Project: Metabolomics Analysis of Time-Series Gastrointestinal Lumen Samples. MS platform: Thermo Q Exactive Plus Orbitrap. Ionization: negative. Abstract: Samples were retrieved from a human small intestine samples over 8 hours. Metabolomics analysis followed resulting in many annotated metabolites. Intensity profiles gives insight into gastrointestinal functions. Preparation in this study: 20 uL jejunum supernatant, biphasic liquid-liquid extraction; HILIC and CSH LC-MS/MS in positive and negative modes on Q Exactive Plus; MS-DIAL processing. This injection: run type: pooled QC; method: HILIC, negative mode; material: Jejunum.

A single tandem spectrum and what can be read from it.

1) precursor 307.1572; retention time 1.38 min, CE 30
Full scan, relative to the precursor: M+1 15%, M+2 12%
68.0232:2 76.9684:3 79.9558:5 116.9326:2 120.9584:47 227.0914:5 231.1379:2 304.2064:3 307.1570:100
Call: Tentatively Acetic acid, sulfo-, 1-dodecyl ester, CCCCCCCCCCCCOC(=O)CS(=O)(=O)O or a related isomer (C14H28O5S, [M-H]-). Class: Organic sulfonic acids and derivatives. (p = 0.51).
Candidates for C14H28O5S [M-H]-, with the chance of each: Acetic acid, sulfo-, 1-dodecyl ester, CCCCCCCCCCCCOC(=O)CS(=O)(=O)O 51% | something else 49%
Fragment ions: m/z 76.9684 CHO2S- | m/z 120.9584 C2HO4S- (C12H26O lost) | m/z 227.0914 C8H19O5S- (C6H8 lost) | m/z 231.1379 C12H23O2S- (C2H4O3 lost) | m/z 307.1570 precursor
